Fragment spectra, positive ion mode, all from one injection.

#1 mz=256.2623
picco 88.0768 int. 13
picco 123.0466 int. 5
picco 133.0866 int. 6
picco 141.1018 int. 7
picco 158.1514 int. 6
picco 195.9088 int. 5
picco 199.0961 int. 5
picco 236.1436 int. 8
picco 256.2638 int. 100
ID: Ion formula C16H34NO+; adduct and structure open. This scan alone may not settle the call. Retention time: 424 s.

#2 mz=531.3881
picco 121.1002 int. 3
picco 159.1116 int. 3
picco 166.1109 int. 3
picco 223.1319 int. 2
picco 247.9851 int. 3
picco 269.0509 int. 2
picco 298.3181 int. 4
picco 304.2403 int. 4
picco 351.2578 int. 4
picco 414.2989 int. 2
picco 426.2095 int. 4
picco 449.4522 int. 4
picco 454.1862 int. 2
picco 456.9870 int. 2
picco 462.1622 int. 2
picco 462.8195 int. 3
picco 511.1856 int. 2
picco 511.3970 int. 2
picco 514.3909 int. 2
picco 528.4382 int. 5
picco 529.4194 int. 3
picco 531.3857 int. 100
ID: Best ion formula, uncertain: C27H56NaO8+. Another ion of the same compound would help confirm this. Retention time: 405 s.

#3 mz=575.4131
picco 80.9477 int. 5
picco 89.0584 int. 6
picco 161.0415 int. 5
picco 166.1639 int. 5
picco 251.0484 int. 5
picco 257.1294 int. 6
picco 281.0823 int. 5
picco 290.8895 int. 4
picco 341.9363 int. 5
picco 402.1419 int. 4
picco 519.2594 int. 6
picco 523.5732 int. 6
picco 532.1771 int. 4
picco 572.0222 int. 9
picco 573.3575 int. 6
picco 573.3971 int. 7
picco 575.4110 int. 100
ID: Ion formula C29H60NaO9+; adduct and structure open. Another ion of the same compound would help confirm this. Retention time: 405 s.

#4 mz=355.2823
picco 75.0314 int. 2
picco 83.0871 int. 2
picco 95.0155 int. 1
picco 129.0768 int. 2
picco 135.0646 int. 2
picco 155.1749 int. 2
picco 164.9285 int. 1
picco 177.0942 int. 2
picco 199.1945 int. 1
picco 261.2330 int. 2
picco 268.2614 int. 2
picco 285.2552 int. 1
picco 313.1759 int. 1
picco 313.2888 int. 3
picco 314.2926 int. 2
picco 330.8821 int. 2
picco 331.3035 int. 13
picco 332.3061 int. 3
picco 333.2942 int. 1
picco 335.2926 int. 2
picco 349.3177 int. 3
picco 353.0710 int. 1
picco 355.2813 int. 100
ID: Best ion formula, uncertain: C21H39O4+. This scan alone may not settle the call. Retention time: 408 s.

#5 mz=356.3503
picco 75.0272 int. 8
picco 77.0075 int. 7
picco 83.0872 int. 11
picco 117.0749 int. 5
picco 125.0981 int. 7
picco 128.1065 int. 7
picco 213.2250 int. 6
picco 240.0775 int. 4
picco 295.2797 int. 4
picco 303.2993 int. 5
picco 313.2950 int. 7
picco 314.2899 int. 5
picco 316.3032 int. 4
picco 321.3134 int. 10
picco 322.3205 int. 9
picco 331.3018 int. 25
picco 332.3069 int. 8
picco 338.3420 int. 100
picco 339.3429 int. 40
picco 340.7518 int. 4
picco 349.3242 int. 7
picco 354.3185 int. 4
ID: Peaks explained: 338.3420 C22H44NO+, 321.3134 C22H41O+, 128.1065 C7H14NO+. Ion C22H46NO2+, likely [M+H]+ of C22H45NO2; structure open. Retention time: 429 s.

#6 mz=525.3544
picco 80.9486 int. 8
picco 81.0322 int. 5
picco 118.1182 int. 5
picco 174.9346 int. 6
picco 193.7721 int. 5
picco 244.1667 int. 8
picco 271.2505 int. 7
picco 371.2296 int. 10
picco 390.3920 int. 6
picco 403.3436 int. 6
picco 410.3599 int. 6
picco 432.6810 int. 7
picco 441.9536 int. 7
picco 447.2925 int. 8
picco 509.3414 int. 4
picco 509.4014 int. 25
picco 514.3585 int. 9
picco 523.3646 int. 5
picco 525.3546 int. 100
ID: Best ion formula, uncertain: C33H49O5+. This scan alone may not settle the call. Retention time: 409 s.

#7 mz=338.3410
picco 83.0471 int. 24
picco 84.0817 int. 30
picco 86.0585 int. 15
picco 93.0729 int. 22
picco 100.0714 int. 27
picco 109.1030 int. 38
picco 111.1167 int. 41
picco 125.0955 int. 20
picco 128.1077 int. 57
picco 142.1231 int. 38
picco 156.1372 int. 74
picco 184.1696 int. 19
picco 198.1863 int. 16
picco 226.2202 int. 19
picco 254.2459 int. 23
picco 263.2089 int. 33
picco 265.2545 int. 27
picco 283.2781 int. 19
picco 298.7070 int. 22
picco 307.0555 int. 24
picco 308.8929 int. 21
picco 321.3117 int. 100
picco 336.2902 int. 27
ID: Fragments with one fitting formula: 142.1231 C8H16NO+, 128.1077 C7H14NO+, 111.1167 C8H15+. Retention time: 427 s.

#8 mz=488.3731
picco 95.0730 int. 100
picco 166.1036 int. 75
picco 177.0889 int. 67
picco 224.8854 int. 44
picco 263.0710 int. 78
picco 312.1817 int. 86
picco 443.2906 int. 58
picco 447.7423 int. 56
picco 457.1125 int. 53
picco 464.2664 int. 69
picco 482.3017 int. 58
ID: Best ion formula, uncertain: C30H50NO4+. Retention time: 413 s.

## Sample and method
Instrument: maXis
Study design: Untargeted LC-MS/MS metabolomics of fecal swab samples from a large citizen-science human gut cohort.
This injection: run type: blank
Data set: AmericanGut3K dataset
Tags: Fecal
